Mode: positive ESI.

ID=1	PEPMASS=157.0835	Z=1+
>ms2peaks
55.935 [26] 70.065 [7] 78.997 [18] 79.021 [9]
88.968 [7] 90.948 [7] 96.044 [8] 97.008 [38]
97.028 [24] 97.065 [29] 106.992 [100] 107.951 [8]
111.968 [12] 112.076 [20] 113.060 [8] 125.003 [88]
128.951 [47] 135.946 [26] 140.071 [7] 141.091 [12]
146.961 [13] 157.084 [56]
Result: Best ion formula, uncertain: C6H14NaO3+. This scan alone may not settle the call. Some main peaks are unassigned, so the spectrum may be mixed. Elutes at 40 s.

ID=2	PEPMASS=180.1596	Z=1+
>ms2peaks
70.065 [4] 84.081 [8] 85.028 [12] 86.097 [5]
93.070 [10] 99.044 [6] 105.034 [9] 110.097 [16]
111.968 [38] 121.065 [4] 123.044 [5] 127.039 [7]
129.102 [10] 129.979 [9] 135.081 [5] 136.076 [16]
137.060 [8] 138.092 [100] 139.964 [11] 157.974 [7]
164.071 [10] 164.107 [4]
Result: Best ion formula, uncertain: C8H22NO3+. This ion alone may not settle the call. Some main peaks are unassigned, so the spectrum may be mixed. Elutes at 41 s.

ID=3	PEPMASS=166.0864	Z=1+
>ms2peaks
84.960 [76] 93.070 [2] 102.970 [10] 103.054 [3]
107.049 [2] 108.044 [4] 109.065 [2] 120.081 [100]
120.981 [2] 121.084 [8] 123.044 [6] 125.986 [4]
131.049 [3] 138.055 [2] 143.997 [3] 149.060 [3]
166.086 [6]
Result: Likely Phenylalanine, NC(Cc1ccccc1)C(=O)O (C9H11NO2, [M+H]+). Elutes at 41 s.
Peak assignments: 120.081: C8H10N+ phenylalanine immonium; 123.044: C7H7O2+ loss of C2H5N; 166.086: precursor
Ranked candidates for C9H11NO2 [M+H]+: Phenylalanine, NC(Cc1ccccc1)C(=O)O, p=0.83; not listed, p=0.17

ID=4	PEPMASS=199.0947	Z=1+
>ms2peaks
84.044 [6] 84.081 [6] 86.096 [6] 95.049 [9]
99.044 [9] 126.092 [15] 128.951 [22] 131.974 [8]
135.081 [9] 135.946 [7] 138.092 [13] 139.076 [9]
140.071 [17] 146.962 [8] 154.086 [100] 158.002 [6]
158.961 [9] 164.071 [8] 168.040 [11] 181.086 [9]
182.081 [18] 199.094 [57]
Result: Best ion formula, uncertain: C8H16NaO4+. This ion alone may not settle the call. Some main peaks are unassigned, so the spectrum may be mixed. Elutes at 42 s.

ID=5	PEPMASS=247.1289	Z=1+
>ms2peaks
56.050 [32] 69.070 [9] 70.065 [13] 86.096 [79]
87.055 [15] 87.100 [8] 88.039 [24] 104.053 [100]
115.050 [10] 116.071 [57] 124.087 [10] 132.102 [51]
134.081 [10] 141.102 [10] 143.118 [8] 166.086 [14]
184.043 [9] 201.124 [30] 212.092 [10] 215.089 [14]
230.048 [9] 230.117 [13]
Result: Ion formula C10H19N2O5+; adduct and structure open. Class: Carboxylic acids and derivatives. Elutes at 42 s.
Peak assignments: 56.050: C3H6N+ loss of C7H13NO5; 69.070: C5H9+ loss of C5H10N2O5; 70.065: C4H8N+ loss of C6H11NO5; 86.096: C5H12N+ loss of C5H7NO5; 87.055: C3H7N2O+ loss of C7H12O4; 88.039: C3H6NO2+ loss of C7H13NO3; 115.050: C4H7N2O2+ loss of C6H12O3; 116.071: C5H10NO2+ loss of C5H9NO3; 132.102: C6H14NO2+ loss of C4H5NO3; 134.081: C5H12NO3+ loss of C5H7NO2; 141.102: C7H13N2O+ loss of C3H6O4; 143.118: C7H15N2O+ loss of C3H4O4; 166.086: C9H12NO2+ loss of CH7NO3; 201.124: C9H17N2O3+ loss of CH2O2; 212.092: C10H14NO4+ loss of H2O + NH3

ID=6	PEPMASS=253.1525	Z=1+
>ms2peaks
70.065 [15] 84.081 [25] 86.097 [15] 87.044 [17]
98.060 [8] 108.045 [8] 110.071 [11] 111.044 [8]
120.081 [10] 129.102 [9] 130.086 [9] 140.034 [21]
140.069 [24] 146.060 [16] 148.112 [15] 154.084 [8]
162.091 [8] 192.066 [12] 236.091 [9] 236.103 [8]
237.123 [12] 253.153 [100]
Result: C11H22N2NaO3+; most likely C11H22N2O3 as [M+Na]+. No structure assigned. This scan alone may not settle the call. Elutes at 42 s.
Peak assignments: 70.065: C4H8N+ loss of C7H14NNaO3; 84.081: C5H10N+ loss of C6H12NNaO3; 86.097: C5H12N+ loss of C6H10NNaO3; 87.044: C4H7O2+ loss of C7H15N2NaO; 98.060: C5H8NO+ loss of C6H14NNaO2; 108.045: C6H6NO+ loss of C5H16NNaO2; 111.044: C6H7O2+ loss of C5H15N2NaO; 120.081: C8H10N+ loss of C3H12NNaO3; 129.102: C6H13N2O+ loss of C5H9NaO2; 130.086: C6H12NO2+ loss of C5H10NNaO; 140.069: C5H11NNaO2+ loss of C6H11NO; 148.112: C10H14N+ loss of CH8NNaO3; 154.084: C6H13NNaO2+ loss of C5H9NO; 162.091: C10H12NO+ loss of CH10NNaO2; 253.153: precursor

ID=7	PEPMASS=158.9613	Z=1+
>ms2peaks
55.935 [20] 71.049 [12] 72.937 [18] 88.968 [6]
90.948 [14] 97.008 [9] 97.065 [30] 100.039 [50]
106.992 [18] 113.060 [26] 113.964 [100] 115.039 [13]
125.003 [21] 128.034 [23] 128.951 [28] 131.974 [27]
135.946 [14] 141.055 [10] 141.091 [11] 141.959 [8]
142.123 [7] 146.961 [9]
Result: Likely iron adduct ion: FeC3H5NO3+. Elutes at 44 s.

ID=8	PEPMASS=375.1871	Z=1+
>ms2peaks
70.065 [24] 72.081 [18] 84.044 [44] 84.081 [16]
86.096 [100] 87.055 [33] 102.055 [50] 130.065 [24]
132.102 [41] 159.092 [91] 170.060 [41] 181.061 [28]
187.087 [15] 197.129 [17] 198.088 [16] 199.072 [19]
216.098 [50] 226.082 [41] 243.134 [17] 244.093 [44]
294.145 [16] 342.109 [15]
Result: Best ion formula, uncertain: C15H27N4O7+. This scan alone may not settle the call. Elutes at 45 s.
Peak assignments: 70.065: C4H8N+; 72.081: C4H10N+; 84.044: C4H6NO+; 84.081: C5H10N+; 86.096: C5H12N+; 87.055: C3H7N2O+; 102.055: C4H8NO2+; 130.065: C9H8N+; 132.102: C6H14NO2+; 159.092: C10H11N2+; 170.060: C11H8NO+; 181.061: C8H9N2O3+ loss of C7H18N2O4; 187.087: C11H11N2O+ loss of C4H16N2O6; 197.129: C10H17N2O2+ loss of C5H10N2O5; 198.088: C8H12N3O3+ loss of C7H15NO4; 199.072: C8H11N2O4+ loss of C7H16N2O3; 216.098: C8H14N3O4+ loss of C7H13NO3; 226.082: C9H12N3O4+ loss of C6H15NO3; 243.134: C11H19N2O4+ loss of C4H8N2O3; 244.093: C9H14N3O5+ loss of C6H13NO2; 294.145: C14H20N3O4+ loss of CH7NO3
Ranked candidates for C15H26N4O7 [M+H]+: Asp-Ile-Gln, CCC(C)C(NC(=O)C(N)CC(=O)O)C(=O)NC(CCC(N)=O)C(=O)O, p=0.13; Leu-Asp-Gln, CC(C)CC(N)C(=O)NC(CC(=O)O)C(=O)NC(CCC(N)=O)C(=O)O, p=0.07; Leu-Asn-Glu, CC(C)CC(N)C(=O)NC(CC(N)=O)C(=O)NC(CCC(=O)O)C(=O)O, p=0.05; not listed, p=0.75

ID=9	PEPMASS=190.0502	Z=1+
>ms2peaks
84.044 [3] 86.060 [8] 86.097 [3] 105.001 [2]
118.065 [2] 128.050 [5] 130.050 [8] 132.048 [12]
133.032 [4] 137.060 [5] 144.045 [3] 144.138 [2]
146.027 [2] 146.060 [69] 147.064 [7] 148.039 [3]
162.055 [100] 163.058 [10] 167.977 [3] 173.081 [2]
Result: Tentatively Kynurenic acid, O=C(O)c1cc(=O)c2ccccc2[nH]1 (C10H7NO3, [M+H]+). Class: Quinolines and derivatives. Elutes at 46 s.
Peak assignments: 128.050: C9H6N+ loss of CH2O3; 146.060: C9H8NO+ loss of CO2; 162.055: C9H8NO2+ loss of CO
Ranked candidates for C10H7NO3 [M+H]+: Kynurenic acid, O=C(O)c1cc(=O)c2ccccc2[nH]1, p=0.55; 8-hydroxy-2-quinolinecarboxylic acid, O=C(O)c1ccc2cccc(O)c2n1, p=0.05; not listed, p=0.40

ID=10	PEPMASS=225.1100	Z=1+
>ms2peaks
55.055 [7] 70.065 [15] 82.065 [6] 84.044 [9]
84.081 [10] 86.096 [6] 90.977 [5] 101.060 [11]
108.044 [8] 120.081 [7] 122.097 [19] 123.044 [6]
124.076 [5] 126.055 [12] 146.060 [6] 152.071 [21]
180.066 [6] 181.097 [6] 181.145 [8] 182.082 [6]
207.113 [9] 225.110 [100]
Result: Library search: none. No formula scored well. Fragments with one fitting formula: 152.071 C8H10NO2+, 122.097 C8H12N+, 120.081 C8H10N+, 101.060 C5H9O2+, 86.096 C5H12N+, 84.081 C5H10N+, 82.065 C5H8N+, 70.065 C4H8N+, 55.055 C4H7+. Elutes at 46 s.

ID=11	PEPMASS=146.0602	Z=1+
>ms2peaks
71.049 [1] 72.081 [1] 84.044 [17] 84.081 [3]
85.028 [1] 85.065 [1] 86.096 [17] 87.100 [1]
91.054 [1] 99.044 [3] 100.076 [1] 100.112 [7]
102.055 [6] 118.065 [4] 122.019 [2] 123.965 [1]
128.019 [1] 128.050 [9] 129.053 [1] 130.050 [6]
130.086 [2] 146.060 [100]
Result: Ion formula C9H8NO+; adduct and structure open. This scan alone may not settle the call. Elutes at 47 s.

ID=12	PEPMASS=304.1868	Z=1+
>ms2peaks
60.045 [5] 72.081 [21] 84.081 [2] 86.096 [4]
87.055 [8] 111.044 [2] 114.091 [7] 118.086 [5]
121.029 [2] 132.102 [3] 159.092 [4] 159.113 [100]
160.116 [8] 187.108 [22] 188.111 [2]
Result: [M+H]+ of C13H25N3O5; a weak lead is Ser-Val-Val, CC(C)C(NC(=O)C(NC(=O)C(N)CO)C(C)C)C(=O)O or something close to it. Class: Polypeptides. Elutes at 49 s.
Peak assignments: 60.045: C2H6NO+; 72.081: C4H10N+; 86.096: C5H12N+; 87.055: C3H7N2O+; 114.091: C6H12NO+ loss of C7H14N2O4; 118.086: C5H12NO2+ loss of C8H14N2O3; 159.113: C7H15N2O2+ loss of C6H11NO3; 187.108: C8H15N2O3+ loss of C5H11NO2
Ranked candidates for C13H25N3O5 [M+H]+: Ser-Val-Val, CC(C)C(NC(=O)C(NC(=O)C(N)CO)C(C)C)C(=O)O, p=0.66; not listed, p=0.34

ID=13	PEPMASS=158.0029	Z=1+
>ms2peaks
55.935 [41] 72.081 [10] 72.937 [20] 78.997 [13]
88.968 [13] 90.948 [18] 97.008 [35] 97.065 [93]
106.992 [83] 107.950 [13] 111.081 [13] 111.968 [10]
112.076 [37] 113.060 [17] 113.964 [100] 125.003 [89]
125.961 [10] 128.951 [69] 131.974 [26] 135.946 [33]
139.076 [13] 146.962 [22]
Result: Likely iron adduct ion: FeC5H10O2+. Elutes at 49 s.

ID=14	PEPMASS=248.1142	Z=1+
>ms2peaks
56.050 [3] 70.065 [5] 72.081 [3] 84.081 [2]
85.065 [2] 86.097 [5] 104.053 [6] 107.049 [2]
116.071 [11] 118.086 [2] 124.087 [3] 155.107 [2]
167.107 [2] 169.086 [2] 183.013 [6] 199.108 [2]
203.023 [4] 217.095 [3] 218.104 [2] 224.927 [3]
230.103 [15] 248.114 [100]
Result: C11H14N5O2+; most likely C11H13N5O2 as [M+H]+. No structure assigned. This scan alone may not settle the call. Elutes at 49 s.
Peak assignments: 56.050: C3H6N+ loss of C8H8N4O2; 70.065: C4H8N+ loss of C7H6N4O2; 72.081: C4H10N+ loss of C7H4N4O2; 84.081: C5H10N+ loss of C6H4N4O2; 85.065: C5H9O+ loss of C6H5N5O; 107.049: C7H7O+ loss of C4H7N5O; 116.071: C5H10NO2+ loss of C6H4N4; 124.087: C6H10N3+ loss of C5H4N2O2; 217.095: C10H11N5O+•; 218.104: C10H12N5O+ loss of CH2O; 230.103: C11H12N5O+ loss of H2O; 248.114: precursor

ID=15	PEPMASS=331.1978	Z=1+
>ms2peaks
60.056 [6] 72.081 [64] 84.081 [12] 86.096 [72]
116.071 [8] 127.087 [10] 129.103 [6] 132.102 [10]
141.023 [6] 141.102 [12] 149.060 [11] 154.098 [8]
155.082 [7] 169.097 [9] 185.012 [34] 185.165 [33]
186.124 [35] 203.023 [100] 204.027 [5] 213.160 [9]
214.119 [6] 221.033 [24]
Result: Ion formula C14H27N4O5+; adduct and structure open. Class: Polypeptides. This scan alone may not settle the call. Elutes at 50 s.
Peak assignments: 72.081: C4H10N+; 84.081: C5H10N+; 86.096: C5H12N+; 116.071: C5H10NO2+; 127.087: C6H11N2O+; 129.103: C6H13N2O+; 132.102: C6H14NO2+ loss of C8H13N3O3; 141.102: C7H13N2O+ loss of C7H14N2O4; 149.060: C9H9O2+ loss of C5H18N4O3; 154.098: C7H12N3O+ loss of C7H15NO4; 155.082: C7H11N2O2+ loss of C7H16N2O3; 169.097: C8H13N2O2+ loss of C6H14N2O3; 185.165: C10H21N2O+ loss of C4H6N2O4; 186.124: C8H16N3O2+ loss of C6H11NO3; 213.160: C11H21N2O2+ loss of C3H6N2O3; 214.119: C9H16N3O3+ loss of C5H11NO2
